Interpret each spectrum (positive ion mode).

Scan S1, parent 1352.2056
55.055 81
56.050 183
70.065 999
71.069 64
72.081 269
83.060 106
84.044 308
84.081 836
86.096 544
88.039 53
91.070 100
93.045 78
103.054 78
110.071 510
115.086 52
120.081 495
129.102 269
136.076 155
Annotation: Fragments with one fitting formula: 136.076 C8H10NO+, 129.102 C6H13N2O+, 120.081 C8H10N+, 115.086 C5H11N2O+, 110.071 C5H8N3+, 103.054 C8H7+, 93.045 C5H5N2+, 88.039 C3H6NO2+, 86.096 C5H12N+, 84.081 C5H10N+, 84.044 C4H6NO+, 83.060 C4H7N2+, 72.081 C4H10N+, 70.065 C4H8N+, 56.050 C3H6N+, 55.055 C4H7+. Often a marker: 136.076 (tyrosine immonium), 120.081 (phenylalanine immonium), 110.071 (histidine immonium); isomers are possible. No formula scored well. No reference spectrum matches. Eluted at 4.9 min.

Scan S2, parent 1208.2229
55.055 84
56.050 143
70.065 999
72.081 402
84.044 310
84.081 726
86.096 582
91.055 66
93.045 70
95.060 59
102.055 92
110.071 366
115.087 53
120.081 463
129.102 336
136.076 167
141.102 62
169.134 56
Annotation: Fragments with one fitting formula: 169.134 C9H17N2O+, 141.102 C7H13N2O+, 136.076 C8H10NO+, 129.102 C6H13N2O+, 120.081 C8H10N+, 115.087 C5H11N2O+, 110.071 C5H8N3+, 102.055 C4H8NO2+, 95.060 C5H7N2+, 93.045 C5H5N2+, 91.055 C7H7+, 86.096 C5H12N+, 84.081 C5H10N+, 84.044 C4H6NO+, 72.081 C4H10N+, 70.065 C4H8N+, 56.050 C3H6N+, 55.055 C4H7+. Often a marker: 136.076 (tyrosine immonium), 120.081 (phenylalanine immonium), 110.071 (histidine immonium); isomers are possible. No formula scored well. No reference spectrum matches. Eluted at 4.9 min.

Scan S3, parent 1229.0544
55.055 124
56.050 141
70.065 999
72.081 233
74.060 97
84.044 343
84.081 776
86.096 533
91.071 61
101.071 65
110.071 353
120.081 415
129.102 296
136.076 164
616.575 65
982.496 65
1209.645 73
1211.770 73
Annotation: Fragments with one fitting formula: 136.076 C8H10NO+, 129.102 C6H13N2O+, 120.081 C8H10N+, 110.071 C5H8N3+, 101.071 C4H9N2O+, 86.096 C5H12N+, 84.081 C5H10N+, 84.044 C4H6NO+, 74.060 C3H8NO+, 72.081 C4H10N+, 70.065 C4H8N+, 56.050 C3H6N+, 55.055 C4H7+. Often a marker: 136.076 (tyrosine immonium), 120.081 (phenylalanine immonium), 110.071 (histidine immonium); isomers are possible. No formula scored well. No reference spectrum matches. Eluted at 5.0 min.

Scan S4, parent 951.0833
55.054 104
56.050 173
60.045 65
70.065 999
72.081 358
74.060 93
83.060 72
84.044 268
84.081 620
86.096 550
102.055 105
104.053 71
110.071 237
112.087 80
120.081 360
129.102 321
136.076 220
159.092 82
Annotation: Fragments with one fitting formula: 159.092 C10H11N2+, 136.076 C8H10NO+, 129.102 C6H13N2O+, 120.081 C8H10N+, 112.087 C5H10N3+, 110.071 C5H8N3+, 102.055 C4H8NO2+, 86.096 C5H12N+, 84.081 C5H10N+, 84.044 C4H6NO+, 83.060 C4H7N2+, 74.060 C3H8NO+, 72.081 C4H10N+, 70.065 C4H8N+, 60.045 C2H6NO+, 56.050 C3H6N+, 55.054 C4H7+. Often a marker: 136.076 (tyrosine immonium), 120.081 (phenylalanine immonium), 110.071 (histidine immonium); isomers are possible. No formula scored well. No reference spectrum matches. Eluted at 5.0 min.

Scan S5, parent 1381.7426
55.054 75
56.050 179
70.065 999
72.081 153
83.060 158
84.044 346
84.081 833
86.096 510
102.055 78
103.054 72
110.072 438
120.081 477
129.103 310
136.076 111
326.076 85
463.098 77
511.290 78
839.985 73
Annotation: Fragments with one fitting formula: 136.076 C8H10NO+, 129.103 C6H13N2O+, 120.081 C8H10N+, 110.072 C5H8N3+, 103.054 C8H7+, 102.055 C4H8NO2+, 86.096 C5H12N+, 84.081 C5H10N+, 84.044 C4H6NO+, 83.060 C4H7N2+, 72.081 C4H10N+, 70.065 C4H8N+, 56.050 C3H6N+, 55.054 C4H7+. Often a marker: 120.081 (phenylalanine immonium), 110.072 (histidine immonium), 86.096 (leucine or isoleucine immonium); isomers are possible. No formula scored well. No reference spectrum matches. Eluted at 4.9 min.

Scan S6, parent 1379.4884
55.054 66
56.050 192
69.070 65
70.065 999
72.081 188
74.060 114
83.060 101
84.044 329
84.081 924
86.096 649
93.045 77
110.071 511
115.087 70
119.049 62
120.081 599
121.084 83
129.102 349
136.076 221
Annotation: Fragments with one fitting formula: 136.076 C8H10NO+, 129.102 C6H13N2O+, 120.081 C8H10N+, 115.087 C5H11N2O+, 110.071 C5H8N3+, 93.045 C5H5N2+, 86.096 C5H12N+, 84.081 C5H10N+, 84.044 C4H6NO+, 83.060 C4H7N2+, 74.060 C3H8NO+, 72.081 C4H10N+, 70.065 C4H8N+, 69.070 C5H9+, 56.050 C3H6N+, 55.054 C4H7+. Often a marker: 136.076 (tyrosine immonium), 120.081 (phenylalanine immonium), 110.071 (histidine immonium); isomers are possible. No formula scored well. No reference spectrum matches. Eluted at 4.9 min.

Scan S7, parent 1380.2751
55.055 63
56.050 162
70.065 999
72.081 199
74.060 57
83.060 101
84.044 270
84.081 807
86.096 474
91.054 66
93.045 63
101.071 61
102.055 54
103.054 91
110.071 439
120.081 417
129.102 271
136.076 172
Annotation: Fragments with one fitting formula: 136.076 C8H10NO+, 129.102 C6H13N2O+, 120.081 C8H10N+, 110.071 C5H8N3+, 103.054 C8H7+, 102.055 C4H8NO2+, 101.071 C4H9N2O+, 93.045 C5H5N2+, 91.054 C7H7+, 86.096 C5H12N+, 84.081 C5H10N+, 84.044 C4H6NO+, 83.060 C4H7N2+, 74.060 C3H8NO+, 72.081 C4H10N+, 70.065 C4H8N+, 56.050 C3H6N+, 55.055 C4H7+. Often a marker: 136.076 (tyrosine immonium), 120.081 (phenylalanine immonium), 110.071 (histidine immonium); isomers are possible. No formula scored well. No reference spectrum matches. Eluted at 4.9 min.

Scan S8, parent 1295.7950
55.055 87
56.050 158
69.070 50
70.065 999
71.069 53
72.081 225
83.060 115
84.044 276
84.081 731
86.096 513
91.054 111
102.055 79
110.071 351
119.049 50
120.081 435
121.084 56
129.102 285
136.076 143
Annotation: Fragments with one fitting formula: 136.076 C8H10NO+, 129.102 C6H13N2O+, 120.081 C8H10N+, 110.071 C5H8N3+, 102.055 C4H8NO2+, 91.054 C7H7+, 86.096 C5H12N+, 84.081 C5H10N+, 84.044 C4H6NO+, 83.060 C4H7N2+, 72.081 C4H10N+, 70.065 C4H8N+, 69.070 C5H9+, 56.050 C3H6N+, 55.055 C4H7+. Often a marker: 120.081 (phenylalanine immonium), 110.071 (histidine immonium), 86.096 (leucine or isoleucine immonium); isomers are possible. No formula scored well. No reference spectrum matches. Eluted at 4.9 min.

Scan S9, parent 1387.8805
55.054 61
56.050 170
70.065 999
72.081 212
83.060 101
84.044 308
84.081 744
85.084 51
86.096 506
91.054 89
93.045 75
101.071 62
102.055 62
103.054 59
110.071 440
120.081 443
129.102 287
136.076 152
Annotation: Fragments with one fitting formula: 136.076 C8H10NO+, 129.102 C6H13N2O+, 120.081 C8H10N+, 110.071 C5H8N3+, 103.054 C8H7+, 102.055 C4H8NO2+, 101.071 C4H9N2O+, 93.045 C5H5N2+, 91.054 C7H7+, 86.096 C5H12N+, 84.081 C5H10N+, 84.044 C4H6NO+, 83.060 C4H7N2+, 72.081 C4H10N+, 70.065 C4H8N+, 56.050 C3H6N+, 55.054 C4H7+. Often a marker: 136.076 (tyrosine immonium), 120.081 (phenylalanine immonium), 110.071 (histidine immonium); isomers are possible. No formula scored well. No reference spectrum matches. Eluted at 4.9 min.

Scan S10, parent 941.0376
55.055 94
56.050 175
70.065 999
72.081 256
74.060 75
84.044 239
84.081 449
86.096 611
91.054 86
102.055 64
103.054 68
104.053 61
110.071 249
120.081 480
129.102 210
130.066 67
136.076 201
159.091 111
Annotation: Fragments with one fitting formula: 159.091 C10H11N2+, 136.076 C8H10NO+, 130.066 C9H8N+, 129.102 C6H13N2O+, 120.081 C8H10N+, 110.071 C5H8N3+, 103.054 C8H7+, 102.055 C4H8NO2+, 91.054 C7H7+, 86.096 C5H12N+, 84.081 C5H10N+, 84.044 C4H6NO+, 74.060 C3H8NO+, 72.081 C4H10N+, 70.065 C4H8N+, 56.050 C3H6N+, 55.055 C4H7+. Often a marker: 136.076 (tyrosine immonium), 120.081 (phenylalanine immonium), 110.071 (histidine immonium); isomers are possible. No formula scored well. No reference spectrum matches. Eluted at 5.0 min.

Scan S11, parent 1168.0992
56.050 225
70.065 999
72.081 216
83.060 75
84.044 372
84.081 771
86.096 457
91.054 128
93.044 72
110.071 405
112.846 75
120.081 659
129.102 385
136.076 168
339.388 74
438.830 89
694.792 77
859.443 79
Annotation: Fragments with one fitting formula: 136.076 C8H10NO+, 129.102 C6H13N2O+, 120.081 C8H10N+, 110.071 C5H8N3+, 93.044 C5H5N2+, 91.054 C7H7+, 86.096 C5H12N+, 84.081 C5H10N+, 84.044 C4H6NO+, 83.060 C4H7N2+, 72.081 C4H10N+, 70.065 C4H8N+, 56.050 C3H6N+. Often a marker: 136.076 (tyrosine immonium), 120.081 (phenylalanine immonium), 110.071 (histidine immonium); isomers are possible. No formula scored well. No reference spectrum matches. Eluted at 4.9 min.

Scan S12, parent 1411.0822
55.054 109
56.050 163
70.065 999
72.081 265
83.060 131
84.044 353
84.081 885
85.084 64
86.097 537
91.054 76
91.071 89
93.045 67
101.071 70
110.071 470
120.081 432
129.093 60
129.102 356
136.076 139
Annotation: Fragments with one fitting formula: 136.076 C8H10NO+, 129.102 C6H13N2O+, 120.081 C8H10N+, 110.071 C5H8N3+, 101.071 C4H9N2O+, 93.045 C5H5N2+, 91.054 C7H7+, 86.097 C5H12N+, 84.081 C5H10N+, 84.044 C4H6NO+, 83.060 C4H7N2+, 72.081 C4H10N+, 70.065 C4H8N+, 56.050 C3H6N+, 55.054 C4H7+. Often a marker: 120.081 (phenylalanine immonium), 110.071 (histidine immonium), 86.097 (leucine or isoleucine immonium); isomers are possible. No formula scored well. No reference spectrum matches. Eluted at 4.9 min.

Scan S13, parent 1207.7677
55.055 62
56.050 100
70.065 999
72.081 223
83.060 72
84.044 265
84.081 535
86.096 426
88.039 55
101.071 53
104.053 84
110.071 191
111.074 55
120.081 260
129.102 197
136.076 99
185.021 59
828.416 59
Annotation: Fragments with one fitting formula: 136.076 C8H10NO+, 129.102 C6H13N2O+, 120.081 C8H10N+, 110.071 C5H8N3+, 101.071 C4H9N2O+, 88.039 C3H6NO2+, 86.096 C5H12N+, 84.081 C5H10N+, 84.044 C4H6NO+, 83.060 C4H7N2+, 72.081 C4H10N+, 70.065 C4H8N+, 56.050 C3H6N+, 55.055 C4H7+. Often a marker: 120.081 (phenylalanine immonium), 110.071 (histidine immonium), 86.096 (leucine or isoleucine immonium); isomers are possible. No formula scored well. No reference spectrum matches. Eluted at 5.0 min.

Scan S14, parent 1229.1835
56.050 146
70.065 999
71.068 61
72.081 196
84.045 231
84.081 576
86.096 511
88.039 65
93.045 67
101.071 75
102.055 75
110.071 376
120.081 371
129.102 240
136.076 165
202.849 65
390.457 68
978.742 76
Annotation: Fragments with one fitting formula: 136.076 C8H10NO+, 129.102 C6H13N2O+, 120.081 C8H10N+, 110.071 C5H8N3+, 102.055 C4H8NO2+, 101.071 C4H9N2O+, 93.045 C5H5N2+, 88.039 C3H6NO2+, 86.096 C5H12N+, 84.081 C5H10N+, 84.045 C4H6NO+, 72.081 C4H10N+, 70.065 C4H8N+, 56.050 C3H6N+. Often a marker: 136.076 (tyrosine immonium), 120.081 (phenylalanine immonium), 110.071 (histidine immonium); isomers are possible. No formula scored well. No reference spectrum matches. Eluted at 5.0 min.

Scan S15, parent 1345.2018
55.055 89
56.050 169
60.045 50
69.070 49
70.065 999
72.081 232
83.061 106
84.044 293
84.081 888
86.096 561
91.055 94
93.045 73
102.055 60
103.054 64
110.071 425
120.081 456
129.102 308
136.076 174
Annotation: Fragments with one fitting formula: 136.076 C8H10NO+, 129.102 C6H13N2O+, 120.081 C8H10N+, 110.071 C5H8N3+, 103.054 C8H7+, 102.055 C4H8NO2+, 93.045 C5H5N2+, 91.055 C7H7+, 86.096 C5H12N+, 84.081 C5H10N+, 84.044 C4H6NO+, 83.061 C4H7N2+, 72.081 C4H10N+, 70.065 C4H8N+, 56.050 C3H6N+, 55.055 C4H7+. Often a marker: 136.076 (tyrosine immonium), 120.081 (phenylalanine immonium), 110.071 (histidine immonium); isomers are possible. No formula scored well. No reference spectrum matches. Eluted at 5.0 min.

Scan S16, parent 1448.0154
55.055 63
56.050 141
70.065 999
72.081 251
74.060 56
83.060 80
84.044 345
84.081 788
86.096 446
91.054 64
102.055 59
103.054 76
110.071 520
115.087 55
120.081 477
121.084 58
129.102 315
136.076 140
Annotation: Fragments with one fitting formula: 136.076 C8H10NO+, 129.102 C6H13N2O+, 120.081 C8H10N+, 115.087 C5H11N2O+, 110.071 C5H8N3+, 103.054 C8H7+, 102.055 C4H8NO2+, 91.054 C7H7+, 86.096 C5H12N+, 84.081 C5H10N+, 84.044 C4H6NO+, 83.060 C4H7N2+, 74.060 C3H8NO+, 72.081 C4H10N+, 70.065 C4H8N+, 56.050 C3H6N+, 55.055 C4H7+. Often a marker: 120.081 (phenylalanine immonium), 110.071 (histidine immonium), 86.096 (leucine or isoleucine immonium); isomers are possible. No formula scored well. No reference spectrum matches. Eluted at 4.9 min.

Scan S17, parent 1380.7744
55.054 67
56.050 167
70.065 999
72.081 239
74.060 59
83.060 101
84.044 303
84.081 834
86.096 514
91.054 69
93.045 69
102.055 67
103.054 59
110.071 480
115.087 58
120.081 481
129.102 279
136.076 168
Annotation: Fragments with one fitting formula: 136.076 C8H10NO+, 129.102 C6H13N2O+, 120.081 C8H10N+, 115.087 C5H11N2O+, 110.071 C5H8N3+, 103.054 C8H7+, 102.055 C4H8NO2+, 93.045 C5H5N2+, 91.054 C7H7+, 86.096 C5H12N+, 84.081 C5H10N+, 84.044 C4H6NO+, 83.060 C4H7N2+, 74.060 C3H8NO+, 72.081 C4H10N+, 70.065 C4H8N+, 56.050 C3H6N+, 55.054 C4H7+. Often a marker: 136.076 (tyrosine immonium), 120.081 (phenylalanine immonium), 110.071 (histidine immonium); isomers are possible. No formula scored well. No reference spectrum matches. Eluted at 4.9 min.

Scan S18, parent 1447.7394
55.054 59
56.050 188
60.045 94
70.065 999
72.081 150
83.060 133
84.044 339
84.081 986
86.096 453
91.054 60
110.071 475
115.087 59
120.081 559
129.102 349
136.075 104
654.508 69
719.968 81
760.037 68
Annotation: Fragments with one fitting formula: 136.075 C8H10NO+, 129.102 C6H13N2O+, 120.081 C8H10N+, 115.087 C5H11N2O+, 110.071 C5H8N3+, 91.054 C7H7+, 86.096 C5H12N+, 84.081 C5H10N+, 84.044 C4H6NO+, 83.060 C4H7N2+, 72.081 C4H10N+, 70.065 C4H8N+, 60.045 C2H6NO+, 56.050 C3H6N+, 55.054 C4H7+. Often a marker: 120.081 (phenylalanine immonium), 110.071 (histidine immonium), 86.096 (leucine or isoleucine immonium); isomers are possible. No formula scored well. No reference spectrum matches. Eluted at 5.0 min.

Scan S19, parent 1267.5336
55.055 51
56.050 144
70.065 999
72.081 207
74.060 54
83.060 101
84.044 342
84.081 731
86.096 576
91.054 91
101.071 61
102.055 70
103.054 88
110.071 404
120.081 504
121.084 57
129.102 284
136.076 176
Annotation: Fragments with one fitting formula: 136.076 C8H10NO+, 129.102 C6H13N2O+, 120.081 C8H10N+, 110.071 C5H8N3+, 103.054 C8H7+, 102.055 C4H8NO2+, 101.071 C4H9N2O+, 91.054 C7H7+, 86.096 C5H12N+, 84.081 C5H10N+, 84.044 C4H6NO+, 83.060 C4H7N2+, 74.060 C3H8NO+, 72.081 C4H10N+, 70.065 C4H8N+, 56.050 C3H6N+, 55.055 C4H7+. Often a marker: 136.076 (tyrosine immonium), 120.081 (phenylalanine immonium), 110.071 (histidine immonium); isomers are possible. No formula scored well. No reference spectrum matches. Eluted at 4.9 min.

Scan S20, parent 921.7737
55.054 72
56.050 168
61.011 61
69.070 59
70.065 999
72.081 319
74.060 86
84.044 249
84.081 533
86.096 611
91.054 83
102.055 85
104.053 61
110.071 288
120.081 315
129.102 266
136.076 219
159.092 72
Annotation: Fragments with one fitting formula: 159.092 C10H11N2+, 136.076 C8H10NO+, 129.102 C6H13N2O+, 120.081 C8H10N+, 110.071 C5H8N3+, 102.055 C4H8NO2+, 91.054 C7H7+, 86.096 C5H12N+, 84.081 C5H10N+, 84.044 C4H6NO+, 74.060 C3H8NO+, 72.081 C4H10N+, 70.065 C4H8N+, 69.070 C5H9+, 56.050 C3H6N+, 55.054 C4H7+. Often a marker: 136.076 (tyrosine immonium), 120.081 (phenylalanine immonium), 110.071 (histidine immonium); isomers are possible. No formula scored well. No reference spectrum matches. Eluted at 5.0 min.

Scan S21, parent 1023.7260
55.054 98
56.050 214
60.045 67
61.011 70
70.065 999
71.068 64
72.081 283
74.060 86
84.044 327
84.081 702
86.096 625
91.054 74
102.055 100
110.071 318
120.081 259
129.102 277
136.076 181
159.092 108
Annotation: Fragments with one fitting formula: 159.092 C10H11N2+, 136.076 C8H10NO+, 129.102 C6H13N2O+, 120.081 C8H10N+, 110.071 C5H8N3+, 102.055 C4H8NO2+, 91.054 C7H7+, 86.096 C5H12N+, 84.081 C5H10N+, 84.044 C4H6NO+, 74.060 C3H8NO+, 72.081 C4H10N+, 70.065 C4H8N+, 60.045 C2H6NO+, 56.050 C3H6N+, 55.054 C4H7+. Often a marker: 136.076 (tyrosine immonium), 120.081 (phenylalanine immonium), 110.071 (histidine immonium); isomers are possible. No formula scored well. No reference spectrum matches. Eluted at 5.0 min.

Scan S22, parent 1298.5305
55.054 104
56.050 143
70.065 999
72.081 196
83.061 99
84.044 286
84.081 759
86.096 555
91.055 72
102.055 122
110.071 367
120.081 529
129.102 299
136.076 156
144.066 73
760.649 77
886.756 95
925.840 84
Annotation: Fragments with one fitting formula: 136.076 C8H10NO+, 129.102 C6H13N2O+, 120.081 C8H10N+, 110.071 C5H8N3+, 102.055 C4H8NO2+, 91.055 C7H7+, 86.096 C5H12N+, 84.081 C5H10N+, 84.044 C4H6NO+, 83.061 C4H7N2+, 72.081 C4H10N+, 70.065 C4H8N+, 56.050 C3H6N+, 55.054 C4H7+. Often a marker: 136.076 (tyrosine immonium), 120.081 (phenylalanine immonium), 110.071 (histidine immonium); isomers are possible. No formula scored well. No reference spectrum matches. Eluted at 5.0 min.

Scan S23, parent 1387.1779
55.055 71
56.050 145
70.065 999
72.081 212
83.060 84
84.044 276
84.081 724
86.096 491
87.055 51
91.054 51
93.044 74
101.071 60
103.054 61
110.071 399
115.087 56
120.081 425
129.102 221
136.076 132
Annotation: Fragments with one fitting formula: 136.076 C8H10NO+, 129.102 C6H13N2O+, 120.081 C8H10N+, 115.087 C5H11N2O+, 110.071 C5H8N3+, 103.054 C8H7+, 101.071 C4H9N2O+, 93.044 C5H5N2+, 91.054 C7H7+, 87.055 C3H7N2O+, 86.096 C5H12N+, 84.081 C5H10N+, 84.044 C4H6NO+, 83.060 C4H7N2+, 72.081 C4H10N+, 70.065 C4H8N+, 56.050 C3H6N+, 55.055 C4H7+. Often a marker: 120.081 (phenylalanine immonium), 110.071 (histidine immonium), 86.096 (leucine or isoleucine immonium); isomers are possible. No formula scored well. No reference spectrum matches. Eluted at 4.9 min.

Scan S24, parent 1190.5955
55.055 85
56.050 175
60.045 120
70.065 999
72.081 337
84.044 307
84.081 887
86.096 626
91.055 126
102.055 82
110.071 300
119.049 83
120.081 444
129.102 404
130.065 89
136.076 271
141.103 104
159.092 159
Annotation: Likely formula C33H38N4O6 ([2M+NH4]+, ion C66H80N9O12+). This ion alone may not settle the call. Eluted at 5.0 min.
Peak formulas, by exact mass: 55.055 C4H7+ | 56.050 C3H6N+ | 60.045 C2H6NO+ | 70.065 C4H8N+ | 72.081 C4H10N+ | 84.044 C4H6NO+ | 84.081 C5H10N+ | 86.096 C5H12N+ | 91.055 C7H7+ | 102.055 C4H8NO2+ | 110.071 C5H8N3+ | 119.049 C8H7O+ | 120.081 C8H10N+ | 129.102 C6H13N2O+ | 130.065 C9H8N+ | 136.076 C8H10NO+ | 141.103 C7H13N2O+ | 159.092 C10H11N2+

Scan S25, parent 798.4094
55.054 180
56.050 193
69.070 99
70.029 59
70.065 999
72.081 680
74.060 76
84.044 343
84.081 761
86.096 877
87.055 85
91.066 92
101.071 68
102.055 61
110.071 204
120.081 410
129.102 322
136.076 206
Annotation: Fragments with one fitting formula: 136.076 C8H10NO+, 129.102 C6H13N2O+, 120.081 C8H10N+, 110.071 C5H8N3+, 102.055 C4H8NO2+, 101.071 C4H9N2O+, 87.055 C3H7N2O+, 86.096 C5H12N+, 84.081 C5H10N+, 84.044 C4H6NO+, 74.060 C3H8NO+, 72.081 C4H10N+, 70.065 C4H8N+, 70.029 C3H4NO+, 69.070 C5H9+, 56.050 C3H6N+, 55.054 C4H7+. Often a marker: 136.076 (tyrosine immonium), 120.081 (phenylalanine immonium), 110.071 (histidine immonium); isomers are possible. No formula scored well. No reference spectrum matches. Eluted at 4.9 min.

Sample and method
Organism or sample type: Mus musculus
Mass spectrometer: Q Exactive
Preparation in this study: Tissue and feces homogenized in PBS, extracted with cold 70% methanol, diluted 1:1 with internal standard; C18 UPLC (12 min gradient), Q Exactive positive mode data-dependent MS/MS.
Material: ileum
Extract: 70% methanol
Dataset: BAAT knockout mouse metabolome
MassIVE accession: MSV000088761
